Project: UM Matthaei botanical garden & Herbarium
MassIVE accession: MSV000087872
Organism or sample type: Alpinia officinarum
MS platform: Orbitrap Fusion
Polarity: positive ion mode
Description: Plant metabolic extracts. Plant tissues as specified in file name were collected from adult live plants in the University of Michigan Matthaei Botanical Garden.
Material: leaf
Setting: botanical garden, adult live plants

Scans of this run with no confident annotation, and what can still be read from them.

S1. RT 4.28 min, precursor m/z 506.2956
strong (>30%): 175.148 [C13H19+] 193.158 [C13H21O+]
medium (5-30%): 87.045 [C4H7O2+] 119.086 [C9H11+] 133.101 [C10H13+] 147.117 [C11H15+] 171.102 [C9H15O3+] 191.143 [C13H19O+] 273.183 291.194
Interpretation: Tentative composition C24H44NO10+. Estimated probability 0.83.

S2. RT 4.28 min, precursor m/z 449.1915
strong (>30%): 164.070 [C9H10NO2+]
medium (5-30%): 136.075 [C8H10NO+] 152.070 [C8H10NO2+] 182.081 [C9H12NO3+] 193.086 [C11H13O3+] 287.138 [C16H19N2O3+]
weak (<5%): 181.049 [C9H9O4+] 347.159 [C18H23N2O5+] 395.162 [C22H23N2O5+] 431.178
Interpretation: Tentative composition C22H29N2O8+. Estimated probability 0.58.

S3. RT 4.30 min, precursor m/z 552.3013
strong (>30%): 135.117 [C10H15+] 177.164 [C13H21+]
medium (5-30%): 95.086 [C7H11+] 107.086 [C8H11+] 121.101 [C9H13+] 133.101 [C10H13+] 175.148 [C13H19+]
weak (<5%): 119.086 [C9H11+] 149.133 179.055
Interpretation: Tentative composition C25H46NO12+. Estimated probability 0.70.

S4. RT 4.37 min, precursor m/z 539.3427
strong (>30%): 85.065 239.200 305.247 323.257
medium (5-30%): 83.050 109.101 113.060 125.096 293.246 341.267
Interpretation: By mass alone: 113.060 C6H9O2+, 109.101 C8H13+, 85.065 C5H9O+, 83.050 C5H7O+. No confident formula. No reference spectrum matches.

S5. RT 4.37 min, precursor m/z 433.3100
strong (>30%): 433.310 [C30H41O2+ (precursor)]
medium (5-30%): 107.086 [C8H11+] 119.086 [C9H11+] 133.101 [C10H13+] 147.117 [C11H15+] 159.117 [C12H15+] 181.049 193.086 295.242 [C22H31+] 415.297
Interpretation: Tentative composition C30H41O2+. Estimated probability 0.83.

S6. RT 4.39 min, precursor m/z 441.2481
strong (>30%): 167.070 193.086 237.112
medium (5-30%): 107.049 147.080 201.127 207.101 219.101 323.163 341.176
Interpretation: Formula candidates: C23H37O8+ (score 0.82, explains 93%). Top candidate: [M+H]+ of C23H36O8. Under C23H37O8+: peaks explained: 341.176 C21H25O4+, 237.112 C13H17O4+, 219.101 C13H15O3+, 207.101 C12H15O3+, 201.127 C14H17O+, 193.086 C11H13O3+, 167.070 C9H11O3+, 147.080 C10H11O+, 107.049 C7H7O+. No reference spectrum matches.

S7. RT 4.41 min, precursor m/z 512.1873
strong (>30%): 307.128 [C15H19N2O5+] 350.134 [C16H20N3O6+] 512.186 [C22H30N3O11+ (precursor)]
medium (5-30%): 191.082 [C10H11N2O2+] 216.076 [C11H10N3O2+]
weak (<5%): 85.029 [C4H5O2+]
Interpretation: Tentative composition C22H30N3O11+. Another ion of the same compound would help confirm this. Estimated probability 0.87.

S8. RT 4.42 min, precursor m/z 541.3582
strong (>30%): 85.065 [C5H9O+] 239.200 [C15H27O2+]
medium (5-30%): 123.117 [C9H15+] 125.096 [C8H13O+] 203.179 [C15H23+] 221.190 [C15H25O+] 257.211 [C15H29O3+] 295.262 307.263 325.273
Interpretation: Ion C26H53O11+, likely [M+H]+ of C26H52O11; structure open. This scan alone may not settle the call. Estimated probability 0.74.

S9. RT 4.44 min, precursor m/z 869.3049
strong (>30%): 869.303 [C38H54NaO21+ (precursor)]
medium (5-30%): 144.856 179.217 195.864 310.284 338.164 [C23H23NaO+•] 338.202 433.091 459.203 [C25H31O8+] 603.245
Interpretation: Tentative composition C38H54NaO21+. Another ion of the same compound would help confirm this. Estimated probability 0.56.

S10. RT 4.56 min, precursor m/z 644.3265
strong (>30%): 167.070 [C9H11O3+] 193.086 [C11H13O3+] 401.195
medium (5-30%): 207.101 [C12H15O3+] 221.118 [C13H17O3+] 247.133 [C15H19O3+] 419.206 [C23H31O7+]
weak (<5%): 211.097 451.105 452.109
Interpretation: Tentative composition C31H50NO13+. Estimated probability 0.79.

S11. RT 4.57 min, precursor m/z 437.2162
strong (>30%): 167.070 [C9H11O3+] 193.086 [C11H13O3+]
medium (5-30%): 207.101 [C12H15O3+] 247.132 [C15H19O3+] 401.195 [C23H29O6+]
weak (<5%): 168.078 215.106 221.117 [C13H17O3+]
Interpretation: [M+H]+ of C23H32O8; best candidate, uncertain: 1,7-bis(4-hydroxy-3,5-dimethoxyphenyl)heptane-3,5-diol, COc1cc(CCC(O)CC(O)CCc2cc(OC)c(O)c(OC)c2)cc(OC)c1O. Estimated probability 0.52.
Structure candidates for C23H32O8 [M+H]+, most likely first: 1,7-bis(4-hydroxy-3,5-dimethoxyphenyl)heptane-3,5-diol, COc1cc(CCC(O)CC(O)CCc2cc(OC)c(O)c(OC)c2)cc(OC)c1O, p=52%; other, p=48%

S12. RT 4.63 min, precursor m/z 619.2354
strong (>30%): 619.235 [C29H40NaO13+ (precursor)]
medium (5-30%): 191.143 [C13H19O+] 209.153 [C13H21O2+] 457.184 [C23H30NaO8+]
weak (<5%): 151.112 [C10H15O+] 395.128 427.173 [C22H28NaO7+] 456.177 [C23H29NaO8+•] 588.214 589.226 [C28H38NaO12+]
Interpretation: Tentative composition C29H40NaO13+. Estimated probability 0.86.

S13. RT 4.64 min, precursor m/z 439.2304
strong (>30%): 439.231 [C21H36NaO8+ (precursor)]
medium (5-30%): 165.091 [C10H13O2+] 203.052 [C6H12NaO6+] 259.167 [C15H24NaO2+]
weak (<5%): 95.050 [C6H7O+] 95.086 [C7H11+] 201.164 [C15H21+] 283.242 393.179 421.313
Interpretation: Tentative composition C21H36NaO8+. Estimated probability 0.83.

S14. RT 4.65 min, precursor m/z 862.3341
strong (>30%): 167.070 [C9H11O3+] 193.086 [C11H13O3+] 207.101 [C12H15O3+]
medium (5-30%): 109.028 [C6H5O2+] 127.039 [C6H7O3+] 209.081 [C11H13O4+] 211.096 [C11H15O4+] 237.112 [C13H17O4+] 245.117 [C15H17O3+] 399.181 [C23H27O6+]
Interpretation: Tentative composition C38H56NO21+. Estimated probability 0.84.

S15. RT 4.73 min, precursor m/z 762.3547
strong (>30%): 209.153 [C13H21O2+]
medium (5-30%): 85.029 [C4H5O2+] 109.029 [C6H5O2+] 127.039 [C6H7O3+] 145.050 [C6H9O4+] 167.143 [C11H19O+] 191.143 [C13H19O+] 231.049 357.082 [C15H17O10+] 375.092 [C15H19O11+]
Interpretation: Tentative composition C35H56NO17+. Estimated probability 0.84.

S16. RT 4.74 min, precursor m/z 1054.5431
strong (>30%): 85.029 [C4H5O2+] 127.039 [C6H7O3+] 145.049 [C6H9O4+] 163.060 [C6H11O5+] 325.113 [C12H21O10+] 371.293 [C25H39O2+]
medium (5-30%): 97.029 [C5H5O2+] 191.179 [C14H23+] 203.179 [C15H23+] 217.195 [C16H25+]
Interpretation: Ion C49H84NO23+, likely [M+NH4]+ of C49H80O23; structure open. Estimated probability 0.79.

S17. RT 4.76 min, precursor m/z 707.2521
strong (>30%): 459.198 [C23H32NaO8+] 663.259 707.251 [C32H44NaO16+ (precursor)]
medium (5-30%): 458.191 [C23H31NaO8+•] 621.251 [C29H42NaO13+]
weak (<5%): 168.106 178.185 418.054 450.735 646.508
Interpretation: Tentative composition C32H44NaO16+. Estimated probability 0.74.

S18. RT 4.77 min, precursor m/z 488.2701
strong (>30%): 63.045 [C2H7O2+] 85.029 [C4H5O2+] 127.039 [C6H7O3+] 145.049 [C6H9O4+] 147.138 [C8H19O2+]
medium (5-30%): 85.102 [C6H13+] 91.039 [C3H7O3+] 97.029 [C5H5O2+] 109.028 [C6H5O2+] 163.060 [C6H11O5+]
Interpretation: Tentative composition C20H42NO12+. Another ion of the same compound would help confirm this. Estimated probability 0.86.

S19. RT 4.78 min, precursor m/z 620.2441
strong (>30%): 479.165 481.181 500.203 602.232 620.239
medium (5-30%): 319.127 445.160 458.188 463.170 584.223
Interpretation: Neutral losses: 2 H2O to 584.223. No confident formula. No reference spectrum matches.

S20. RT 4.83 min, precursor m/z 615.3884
strong (>30%): 435.325 [C30H43O2+] 453.336 [C30H45O3+] 615.389 [C36H55O8+ (precursor)]
medium (5-30%): 139.075 [C8H11O2+] 165.091 [C10H13O2+] 207.101 [C12H15O3+] 208.105 297.258 [C22H33+] 417.316 [C30H41O+] 437.341 [C30H45O2+]
Interpretation: Tentative composition C36H55O8+. Estimated probability 0.78.

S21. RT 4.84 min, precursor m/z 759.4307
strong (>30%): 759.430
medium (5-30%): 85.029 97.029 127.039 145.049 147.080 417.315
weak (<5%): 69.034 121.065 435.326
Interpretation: Neutral losses: C12H20O10 to 435.326. Formula candidates: C42H63O12+ (score 0.64, explains 100%). Top candidate: [M+H]+ of C42H62O12. Under C42H63O12+: fragments: 435.326 C30H43O2+, 417.315 C30H41O+, 147.080 C10H11O+, 145.049 C6H9O4+, 127.039 C6H7O3+, 121.065 C8H9O+, 97.029 C5H5O2+, 85.029 C4H5O2+, 69.034 C4H5O+. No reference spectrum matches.

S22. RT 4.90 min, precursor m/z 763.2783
strong (>30%): 391.136 [C18H24NaO8+] 395.130 601.222 763.275 [C35H48NaO17+ (precursor)]
medium (5-30%): 209.826
weak (<5%): 103.955 212.874 261.284 523.328 755.953
Interpretation: Tentative composition C35H48NaO17+. Estimated probability 0.60.

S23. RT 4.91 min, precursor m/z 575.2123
strong (>30%): 167.070 [C9H11O3+]
medium (5-30%): 193.086 [C11H13O3+] 245.117 [C15H17O3+] 399.179 [C23H27O6+]
weak (<5%): 191.070 207.101 [C12H15O3+] 213.091 [C14H13O2+] 219.101 233.117
Interpretation: Tentative composition C29H35O12+. Estimated probability 0.75.

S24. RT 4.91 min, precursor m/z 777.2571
strong (>30%): 601.226 [C29H38NaO12+] 777.257 [C35H46NaO18+ (precursor)]
medium (5-30%): 395.131 [C17H24NaO9+] 439.172 [C23H28NaO7+] 570.207 615.204 [C29H36NaO13+]
weak (<5%): 408.152 601.322 687.264 775.568
Interpretation: Tentative composition C35H46NaO18+. Estimated probability 0.85.

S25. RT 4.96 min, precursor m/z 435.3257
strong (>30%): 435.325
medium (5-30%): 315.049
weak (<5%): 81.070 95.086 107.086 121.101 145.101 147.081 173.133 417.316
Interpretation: Composition C30H43O2+; not identified further. Possibly formed in the source.

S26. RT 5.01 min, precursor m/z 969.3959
strong (>30%): 166.086 [C9H12NO2+] 341.149 [C19H21N2O4+] 471.175 594.244 [C31H36N3O9+] 606.244 [C32H36N3O9+] 618.244 [C33H36N3O9+] 624.254 [C32H38N3O10+] 636.254 725.317 753.310
Interpretation: Ion C47H61N4O18+, likely [M+H]+ of C47H60N4O18; structure open. Estimated probability 0.78.

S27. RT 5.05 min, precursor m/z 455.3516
strong (>30%): 293.172 455.352 [C30H47O3+ (precursor)]
medium (5-30%): 69.070 [C5H9+] 95.086 [C7H11+] 109.101 [C8H13+] 121.101 [C9H13+] 141.091 [C8H13O2+] 161.132 [C12H17+] 323.274 [C24H35+] 341.283 [C24H37O+]
Interpretation: Composition C30H47O3+; not identified further. Estimated probability 0.97.

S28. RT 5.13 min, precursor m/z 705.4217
strong (>30%): 297.257 [C22H33+] 409.346 [C29H45O+] 457.367 [C30H49O3+]
medium (5-30%): 85.029 [C4H5O2+] 109.029 [C6H5O2+] 127.039 [C6H7O3+] 175.149 [C13H19+] 187.148 [C14H19+] 203.179 [C15H23+] 439.357 [C30H47O2+]
Interpretation: Tentative composition C39H61O11+. Estimated probability 0.79.

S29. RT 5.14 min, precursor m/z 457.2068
strong (>30%): 109.065 [C7H9O+] 173.132 [C13H17+] 191.143 [C13H19O+] 209.153 [C13H21O2+]
medium (5-30%): 95.086 [C7H11+] 109.101 [C8H13+] 121.101 [C9H13+] 127.039 [C6H7O3+] 135.080 [C9H11O+] 297.257
Interpretation: Ion C22H33O10+, likely [M+H]+ of C22H32O10; structure open. Estimated probability 0.87.
Structure candidates for C22H32O10 [M+H]+, most likely first: CC1=CC(=O)CC(C)(C)C1C=CC(C)OC1OC(COC(=O)CC(=O)O)C(O)C(O)C1O (in silico), p=8%; CC(=O)C=CC1=C(C)CC(OC2OC(COC(=O)CC(=O)O)C(O)C(O)C2O)CC1(C)C (in silico), p=4%; other, p=88%

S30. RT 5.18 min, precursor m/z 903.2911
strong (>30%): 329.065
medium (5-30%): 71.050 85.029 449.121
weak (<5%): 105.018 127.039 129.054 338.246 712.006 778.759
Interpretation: By mass alone: 85.029 C4H5O2+, 71.050 C4H7O+. No confident formula. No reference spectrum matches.

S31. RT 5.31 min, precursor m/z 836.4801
strong (>30%): 154.086 [C8H12NO2+]
medium (5-30%): 85.029 [C4H5O2+] 94.065 [C6H8N+] 95.050 [C6H7O+] 112.076 [C6H10NO+] 127.039 [C6H7O3+] 145.050 [C6H9O4+] 297.257 [C22H33+] 494.362 [C32H48NO3+] 818.458
Interpretation: Tentative composition C44H70NO14+. This scan alone may not settle the call. Estimated probability 0.74.

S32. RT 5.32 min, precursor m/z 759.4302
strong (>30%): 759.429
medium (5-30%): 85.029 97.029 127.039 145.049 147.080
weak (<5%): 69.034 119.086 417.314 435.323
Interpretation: Neutral losses: C12H20O10 to 435.323. Formula candidates: C42H63O12+ (score 0.56, explains 96%); C35H68O15P+ (score 0.19, explains 100%). Top candidate: [M+H]+ of C42H62O12. Under C42H63O12+: peaks explained: 417.314 C30H41O+, 147.080 C10H11O+, 145.049 C6H9O4+, 127.039 C6H7O3+, 119.086 C9H11+, 97.029 C5H5O2+, 85.029 C4H5O2+, 69.034 C4H5O+. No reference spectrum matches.

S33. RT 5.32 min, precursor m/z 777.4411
strong (>30%): 85.029 [C4H5O2+] 107.049 [C7H7O+] 127.039 [C6H7O3+] 139.075 [C8H11O2+] 145.049 [C6H9O4+] 165.091 [C10H13O2+] 435.325 [C30H43O2+] 777.441 [C42H65O13+ (precursor)]
medium (5-30%): 81.034 [C5H5O+] 97.029 [C5H5O2+]
Interpretation: Tentative composition C42H65O13+. Estimated probability 0.82.

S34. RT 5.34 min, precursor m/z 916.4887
strong (>30%): 85.029 [C4H5O2+] 105.018 [C3H5O4+] 127.039 [C6H7O3+] 145.049 [C6H9O4+] 231.050 [C9H11O7+] 297.257 [C22H33+] 435.325 [C30H43O2+]
medium (5-30%): 109.029 [C6H5O2+] 249.060 [C9H13O8+] 453.336 [C30H45O3+]
Interpretation: Ion C45H74NO18+, likely [M+NH4]+ of C45H70O18; structure open. Estimated probability 0.78.
